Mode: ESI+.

{"spectrum_id": "S1", "selected_ion_mz": 313.3195, "precursor_charge": "1+", "mass": [57.0701, 58.0711, 60.0441, 70.0706, 71.0857, 72.0433, 72.0878, 137.1278, 142.1584, 172.1656, 311.0611], "y": [100, 6, 73, 3, 48, 7, 4, 3, 4, 6, 3], "label": ["C4H9+", "", "C2H6NO+", "", "C5H11+", "C3H6NO+", "", "", "C9H20N+ (C10H21NO lost)", "", ""]}
Call: Likely formula C19H40N2O ([M+H]+, ion C19H41N2O+). Estimated probability 0.74. Retention time: 137 s.

{"spectrum_id": "S2", "selected_ion_mz": 630.4759, "precursor_charge": "1+", "mass": [57.0698, 71.0855, 73.0655, 85.1011, 87.0433, 89.0600, 97.1044, 117.0889, 133.0861, 134.0874, 135.0986, 591.8449], "y": [53, 14, 12, 21, 10, 100, 4, 4, 27, 3, 4, 4], "label": ["C4H9+", "C5H11+", "C4H9O+", "C6H13+", "C4H7O2+", "C4H9O2+", "", "", "C6H13O3+", "", "", ""]}
Call: [M+NH4]+ of C31H64O11; a weak lead is CCCCCCCCCCCOCCOCCOCCOCCOCCOCCOCCOCCOCCOCCO or something close to it. Class: Organooxygen compounds. Estimated probability 0.59. Retention time: 147 s.
Ranked candidates for C31H64O11 [M+NH4]+: CCCCCCCCCCCOCCOCCOCCOCCOCCOCCOCCOCCOCCOCCO: 59%; none of these: 41%

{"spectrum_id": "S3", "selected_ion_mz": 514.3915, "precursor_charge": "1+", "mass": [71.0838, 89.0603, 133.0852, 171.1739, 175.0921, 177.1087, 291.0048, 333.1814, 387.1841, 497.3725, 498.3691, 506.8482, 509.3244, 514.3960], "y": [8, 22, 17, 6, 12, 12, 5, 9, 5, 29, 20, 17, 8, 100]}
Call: Tentative composition C25H56NO9+. This scan alone may not settle the call. Retention time: 135 s.

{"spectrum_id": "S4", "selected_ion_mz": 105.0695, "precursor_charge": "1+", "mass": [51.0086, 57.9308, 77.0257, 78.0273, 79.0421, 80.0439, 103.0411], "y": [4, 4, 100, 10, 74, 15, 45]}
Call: Tentative composition C8H9+. This scan alone may not settle the call. Retention time: 118 s.

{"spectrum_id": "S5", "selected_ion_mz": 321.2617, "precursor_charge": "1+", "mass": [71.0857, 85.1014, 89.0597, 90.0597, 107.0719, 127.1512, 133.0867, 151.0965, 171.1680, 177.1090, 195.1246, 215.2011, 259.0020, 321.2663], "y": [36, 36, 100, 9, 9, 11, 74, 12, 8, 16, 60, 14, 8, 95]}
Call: Fragments with one fitting formula: 89.0597 C4H9O2+, 85.1014 C6H13+, 71.0857 C5H11+. Retention time: 136 s.

{"spectrum_id": "S6", "selected_ion_mz": 484.3822, "precursor_charge": "1+", "mass": [71.0834, 85.1021, 89.0594, 133.0867, 141.1643, 151.0972, 177.1100, 185.1939, 229.2157, 230.2167, 327.2044, 372.8261, 467.3598, 468.3558], "y": [10, 23, 100, 41, 5, 5, 30, 6, 11, 5, 7, 8, 11, 8], "label": ["", "C6H13+", "C4H9O2+", "C6H13O3+", "C10H21+", "C6H15O4+", "C8H17O4+", "", "C14H29O2+", "", "", "", "C24H51O8+ (NH3 lost)", "C23H50NO8+ (CH4 lost)"]}
Call: [M+NH4]+ of C24H50O8; a weak lead is CCCCCCCCCCOCCOCCOCCOCCOCCOCCOCCO or something close to it. Class: Organooxygen compounds. Estimated probability 0.65. Retention time: 143 s.
Ranked candidates for C24H50O8 [M+NH4]+: CCCCCCCCCCOCCOCCOCCOCCOCCOCCOCCO: 65%; none of these: 35%

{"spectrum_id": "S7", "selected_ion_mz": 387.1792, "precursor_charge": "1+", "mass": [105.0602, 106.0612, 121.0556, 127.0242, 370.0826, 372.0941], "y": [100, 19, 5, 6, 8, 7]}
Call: Tentative composition C22H27O6+. This scan alone may not settle the call. Much of the strong signal is not assigned to this ion. Retention time: 121 s.

{"spectrum_id": "S8", "selected_ion_mz": 572.4343, "precursor_charge": "1+", "mass": [55.0163, 57.0696, 58.0735, 71.0849, 83.0822, 85.0991, 89.0597, 117.0868, 133.0901, 134.0908, 199.1300, 403.2354, 420.2321, 552.2844], "y": [3, 25, 13, 37, 6, 18, 100, 6, 11, 7, 6, 4, 3, 5], "label": ["", "C4H9+", "", "C5H11+", "", "", "C4H9O2+", "", "", "", "", "", "", ""]}
Call: Likely formula C28H58O10 ([M+NH4]+, ion C28H62NO10+). This scan alone may not settle the call. Estimated probability 0.78. Retention time: 141 s.
Ranked candidates for C28H58O10 [M+NH4]+: CCCCCCCCCCOCCOCCOCCOCCOCCOCCOCCOCCOCCO: 39%; CC(C)CCCCCCCOCCOCCOCCOCCOCCOCCOCCOCCOCCO: 3%; none of these: 58%

{"spectrum_id": "S9", "selected_ion_mz": 660.4871, "precursor_charge": "1+", "mass": [57.0741, 73.0652, 85.0986, 87.0411, 89.0581, 133.0847, 134.0856, 177.1101, 229.2158, 273.2386, 309.1911, 643.4581, 644.4579, 660.4889], "y": [10, 15, 14, 16, 100, 53, 18, 41, 18, 20, 12, 31, 11, 66], "label": ["", "C4H9O+", "", "", "C4H9O2+", "C6H13O3+", "", "C8H17O4+", "C14H29O2+", "", "C14H29O7+", "C32H67O12+ (NH3 lost)", "C31H66NO12+ (CH4 lost)", "C32H70NO12+ (precursor)"]}
Call: [M+NH4]+ of C32H66O12; a weak lead is CCCCCCCCCCOCCOCCOCCOCCOCCOCCOCCOCCOCCOCCOCCO or something close to it. Class: Organooxygen compounds. Estimated probability 0.52. Retention time: 140 s.
Ranked candidates for C32H66O12 [M+NH4]+: CCCCCCCCCCOCCOCCOCCOCCOCCOCCOCCOCCOCCOCCOCCO: 44%; none of these: 56%

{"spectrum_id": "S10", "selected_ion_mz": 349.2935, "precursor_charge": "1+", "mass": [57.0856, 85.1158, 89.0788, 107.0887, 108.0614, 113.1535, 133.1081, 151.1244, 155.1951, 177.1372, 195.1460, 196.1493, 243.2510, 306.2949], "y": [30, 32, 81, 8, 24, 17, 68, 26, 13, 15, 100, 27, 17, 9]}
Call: Composition C19H41O5+; not identified further. This scan alone may not settle the call. Much of the strong signal is not assigned to this ion. Retention time: 152 s.

{"spectrum_id": "S11", "selected_ion_mz": 674.5018, "precursor_charge": "1+", "mass": [57.0700, 71.0838, 73.0630, 89.0590, 117.0898, 133.0858, 134.0842, 177.1124, 221.1388, 243.2312, 265.1650, 287.2508, 657.4812, 674.5021], "y": [31, 18, 20, 48, 19, 40, 13, 45, 27, 38, 18, 14, 29, 100], "label": ["C4H9+", "C5H11+", "C4H9O+", "C4H9O2+", "C6H13O2+", "C6H13O3+", "", "C8H17O4+", "C10H21O5+", "C15H31O2+", "C12H25O6+", "", "C33H69O12+ (NH3 lost)", "C33H72NO12+ (precursor)"]}
Call: Likely formula C33H68O12 ([M+NH4]+, ion C33H72NO12+). Estimated probability 0.75. Retention time: 147 s.
Ranked candidates for C33H68O12 [M+NH4]+: CCCCCCCCCCCOCCOCCOCCOCCOCCOCCOCCOCCOCCOCCOCCO: 48%; CCCCCCCOCCOCCOCCOCCOCCOCCOCCOCCOCCOCCOCCOCCCC: 11%; none of these: 41%

{"spectrum_id": "S12", "selected_ion_mz": 105.0334, "precursor_charge": "1+", "mass": [51.0229, 59.0664, 77.0382, 78.0442, 79.0533, 91.0516, 103.0560], "y": [60, 5, 100, 8, 25, 6, 7], "label": ["C4H3+ (C3H2O lost)", "", "C6H5+ (CO lost)", "", "", "", ""]}
Call: Tentative composition C7H5O+. This scan alone may not settle the call. Estimated probability 0.78. Retention time: 117 s.

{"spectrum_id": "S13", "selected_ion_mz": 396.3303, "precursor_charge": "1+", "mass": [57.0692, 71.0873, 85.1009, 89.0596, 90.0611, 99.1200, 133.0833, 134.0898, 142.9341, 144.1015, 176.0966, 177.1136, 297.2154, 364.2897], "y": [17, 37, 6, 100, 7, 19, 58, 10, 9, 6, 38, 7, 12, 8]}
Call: Composition C20H46NO6+; not identified further. This scan alone may not settle the call. Much of the strong signal is not assigned to this ion. Retention time: 144 s.

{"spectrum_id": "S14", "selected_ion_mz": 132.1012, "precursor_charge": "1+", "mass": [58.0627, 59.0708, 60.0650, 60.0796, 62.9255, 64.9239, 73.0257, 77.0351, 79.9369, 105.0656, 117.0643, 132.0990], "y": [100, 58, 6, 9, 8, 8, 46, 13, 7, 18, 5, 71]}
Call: Fragments with one fitting formula: 60.0796 C3H10N+. Retention time: 123 s.

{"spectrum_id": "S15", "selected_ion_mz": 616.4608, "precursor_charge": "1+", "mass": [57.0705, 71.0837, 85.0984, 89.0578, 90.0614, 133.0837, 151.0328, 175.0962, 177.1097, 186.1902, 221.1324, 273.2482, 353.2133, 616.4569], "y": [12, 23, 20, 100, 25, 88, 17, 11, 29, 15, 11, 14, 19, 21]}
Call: Likely formula C30H62O11 ([M+NH4]+, ion C30H66NO11+). Retention time: 141 s.

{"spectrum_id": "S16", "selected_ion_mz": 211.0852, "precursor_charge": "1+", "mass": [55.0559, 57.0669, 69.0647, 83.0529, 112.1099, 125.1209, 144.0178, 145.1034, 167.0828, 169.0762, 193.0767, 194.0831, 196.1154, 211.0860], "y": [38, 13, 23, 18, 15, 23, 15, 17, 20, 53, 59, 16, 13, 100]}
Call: Likely formula C13H10N2O ([M+H]+, ion C13H11N2O+). Retention time: 117 s.

{"spectrum_id": "S17", "selected_ion_mz": 393.2844, "precursor_charge": "1+", "mass": [57.0695, 58.0714, 111.0809, 126.0603, 209.1326, 209.1479, 218.1287, 272.1357, 275.1727, 292.1990, 293.1986, 302.1864, 303.1901, 358.2563], "y": [100, 11, 12, 11, 20, 15, 28, 11, 18, 22, 16, 22, 10, 12], "label": ["C4H9+", "", "C7H11O+", "", "C16H17+ (C5H20N4O3 lost)", "", "C12H16N3O+ (C9H21NO2 lost)", "", "C16H23N2O2+ (C5H14N2O lost)", "C16H26N3O2+ (C5H11NO lost)", "", "", "", ""]}
Call: Tentative composition C21H37N4O3+. Another ion of the same compound would help confirm this. Estimated probability 0.66. Retention time: 127 s.

{"spectrum_id": "S18", "selected_ion_mz": 376.2579, "precursor_charge": "1+", "mass": [57.0681, 81.0668, 96.0408, 179.1084, 209.1268, 254.1987, 294.1980, 298.2294, 302.1838, 303.1857, 303.2000, 303.3627, 359.2467, 376.2588], "y": [16, 1, 3, 4, 3, 1, 4, 3, 4, 2, 2, 1, 1, 100], "label": ["C4H9+", "", "", "", "C11H17N2O2+ (C10H17NO lost)", "", "C19H24N3+ (C2H10O3 lost)", "C19H28N3+ (C2H6O3 lost)", "C17H24N3O2+ (C4H10O lost)", "", "", "", "", "C21H34N3O3+ (precursor)"]}
Call: [M+H]+ of C21H33N3O3; best candidate, uncertain: CC(C)(C)C(=O)Nc1cc(NC(=O)C(C)(C)C)cc(NC(=O)C(C)(C)C)c1. This scan alone may not settle the call. Estimated probability 0.60. Retention time: 128 s.
Ranked candidates for C21H33N3O3 [M+H]+: CC(C)(C)C(=O)Nc1cc(NC(=O)C(C)(C)C)cc(NC(=O)C(C)(C)C)c1: 60%; none of these: 40%

{"spectrum_id": "S19", "selected_ion_mz": 393.3192, "precursor_charge": "1+", "mass": [56.0561, 57.0702, 58.0750, 71.0852, 89.0607, 179.7812, 196.0542, 276.1776], "y": [6, 100, 17, 47, 53, 7, 4, 10], "label": ["", "C4H9+", "", "C5H11+", "", "", "", ""]}
Call: [M+H]+ of C21H44O6; a weak lead is 2-[2-[2-[2-(2-undecoxyethoxy)ethoxy]ethoxy]ethoxy]ethanol, CCCCCCCCCCCOCCOCCOCCOCCOCCO or something close to it. Class: Organooxygen compounds. Estimated probability 0.54. Retention time: 151 s.
Ranked candidates for C21H44O6 [M+H]+: 2-[2-[2-[2-(2-undecoxyethoxy)ethoxy]ethoxy]ethoxy]ethanol, CCCCCCCCCCCOCCOCCOCCOCCOCCO: 54%; CCCCCCCCCCOCCOCCOCCOCCOCCOC: 5%; CCCCCCC(C)CCCOCCOCCOCCOCCOCCO: 4%; none of these: 37%

{"spectrum_id": "S20", "selected_ion_mz": 371.2755, "precursor_charge": "1+", "mass": [57.0497, 57.0858, 73.0647, 89.0760, 245.2720, 268.0191, 299.2764, 355.0972], "y": [18, 5, 100, 17, 12, 13, 8, 12], "label": ["", "", "C4H9O+", "", "", "", "", ""]}
Call: Tentative composition C19H40NaO5+. Another ion of the same compound would help confirm this. Estimated probability 0.72. Retention time: 153 s.

{"spectrum_id": "S21", "selected_ion_mz": 762.5544, "precursor_charge": "1+", "mass": [57.0691, 71.0862, 73.0667, 87.0450, 89.0597, 117.0920, 133.0838, 177.1102, 287.2618, 551.4886, 745.5213, 745.5519, 746.5168, 762.5533], "y": [10, 15, 11, 10, 57, 7, 24, 25, 8, 10, 25, 15, 15, 100], "label": ["C4H9+", "C5H11+", "", "C4H7O2+", "C4H9O2+", "C6H13O2+", "", "C8H17O4+", "", "", "C37H77O14+ (NH3 lost)", "", "C36H76NO14+ (CH4 lost)", "C37H80NO14+ (precursor)"]}
Call: Tentative composition C37H80NO14+. Estimated probability 0.75. Retention time: 145 s.

{"spectrum_id": "S22", "selected_ion_mz": 748.5366, "precursor_charge": "1+", "mass": [71.0847, 85.0987, 89.0591, 131.0767, 133.0856, 141.1622, 177.1162, 223.1525, 230.2155, 273.2350, 397.2302, 731.5114, 732.5184, 748.5444], "y": [3, 1, 6, 2, 9, 1, 1, 1, 1, 2, 1, 4, 2, 100], "label": ["C5H11+", "", "C4H9O2+", "", "C6H13O3+", "C10H21+", "", "C10H23O5+", "", "", "", "C36H75O14+ (NH3 lost)", "", "C36H78NO14+ (precursor)"]}
Call: Likely formula C36H74O14 ([M+NH4]+, ion C36H78NO14+). Class: Organooxygen compounds. Estimated probability 0.90. Retention time: 138 s.
Ranked candidates for C36H74O14 [M+NH4]+: CCCCCCCCCCOCCOCCOCCOCCOCCOCCOCCOCCOCCOCCOCCOCCOCCO: 46%; none of these: 54%

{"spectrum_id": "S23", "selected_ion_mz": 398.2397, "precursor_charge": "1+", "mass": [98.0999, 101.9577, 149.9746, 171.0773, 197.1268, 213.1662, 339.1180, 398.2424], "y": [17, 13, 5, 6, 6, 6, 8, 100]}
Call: Tentative composition C21H33N3NaO3+. Another ion of the same compound would help confirm this. Retention time: 127 s.

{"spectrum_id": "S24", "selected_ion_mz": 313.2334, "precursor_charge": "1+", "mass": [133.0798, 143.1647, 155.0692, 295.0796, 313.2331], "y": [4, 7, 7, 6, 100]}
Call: Composition C16H34NaO4+; not identified further. Another ion of the same compound would help confirm this. Retention time: 146 s.

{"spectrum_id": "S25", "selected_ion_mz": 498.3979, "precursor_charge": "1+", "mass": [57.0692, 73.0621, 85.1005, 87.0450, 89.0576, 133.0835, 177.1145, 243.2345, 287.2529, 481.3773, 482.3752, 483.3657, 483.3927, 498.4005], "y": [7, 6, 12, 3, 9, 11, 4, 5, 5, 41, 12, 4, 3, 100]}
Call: Tentative composition C25H56NO8+. This scan alone may not settle the call. Retention time: 150 s.

{"spectrum_id": "S26", "selected_ion_mz": 153.1012, "precursor_charge": "1+", "mass": [58.0659, 67.0531, 68.0485, 69.0332, 70.0369, 125.1069, 126.0916, 127.0919], "y": [8, 3, 5, 100, 11, 3, 59, 11], "label": ["C3H8N+ (C5H5NO lost)", "", "C4H6N+ (C4H7NO lost)", "C4H5O+ (C4H8N2 lost)", "", "", "C7H12NO+ (HCN lost)", ""]}
Call: Composition C8H13N2O+; not identified further. Estimated probability 0.98. Retention time: 131 s.
Ranked candidates: Levetiracetam, CCC(C(N)=O)N1CCCC1=O as [M+H-H2O]+: 30%; N-(2-cyanopropan-2-yl)cyclopropanecarboxamide, CC(C)(C#N)NC(=O)C1CC1 as [M+H]+: 10%; N-(1-cyanopropyl)cyclopropanecarboxamide, CCC(C#N)NC(=O)C1CC1 as [M+H]+: 9%; none of these: 51%

{"spectrum_id": "S27", "selected_ion_mz": 409.1603, "precursor_charge": "1+", "mass": [83.0686, 145.1009, 326.1832, 377.2361, 407.1888], "y": [49, 100, 42, 49, 37], "label": ["", "C11H13+", "", "", ""]}
Call: Tentative composition C22H26NaO6+. This scan alone may not settle the call. Estimated probability 0.72. Retention time: 120 s.

{"spectrum_id": "S28", "selected_ion_mz": 440.3563, "precursor_charge": "1+", "mass": [71.0843, 89.0589, 133.0845, 177.1119, 229.2156, 283.1774, 423.3322, 424.3351, 425.3364, 440.3603], "y": [8, 19, 9, 9, 4, 6, 100, 22, 6, 48], "label": ["C5H11+", "C4H9O2+", "C6H13O3+", "C8H17O4+", "", "", "C22H47O7+ (NH3 lost)", "", "", "C22H50NO7+ (precursor)"]}
Call: [M+NH4]+ of C22H46O7; a weak lead is CCCCCCCCCCOCCOCCOCCOCCOCCOCCO or something close to it. Class: Organooxygen compounds. Estimated probability 0.60. Retention time: 143 s.
Ranked candidates for C22H46O7 [M+NH4]+: CCCCCCCCCCOCCOCCOCCOCCOCCOCCO: 60%; CC(C)CCCCCCCOCCOCCOCCOCCOCCOCCO: 5%; CCCCCC(CCC)COCCOCCOCCOCCOCCOCCO: 3%; none of these: 32%

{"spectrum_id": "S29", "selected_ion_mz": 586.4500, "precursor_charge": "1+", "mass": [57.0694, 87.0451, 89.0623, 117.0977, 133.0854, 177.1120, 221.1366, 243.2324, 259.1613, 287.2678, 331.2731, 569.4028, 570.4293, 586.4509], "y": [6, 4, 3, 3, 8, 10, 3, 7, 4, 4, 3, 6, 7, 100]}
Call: Likely formula C29H60O10 ([M+NH4]+, ion C29H64NO10+). Retention time: 148 s.

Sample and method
Source: Antarctic bacteria
Mass spectrometer: Agilent QTOF
Preparation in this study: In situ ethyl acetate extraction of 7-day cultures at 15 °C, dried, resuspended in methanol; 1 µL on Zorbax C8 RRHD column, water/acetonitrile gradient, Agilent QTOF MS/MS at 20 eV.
Medium: ISP4
Treatment: untreated control
Dataset: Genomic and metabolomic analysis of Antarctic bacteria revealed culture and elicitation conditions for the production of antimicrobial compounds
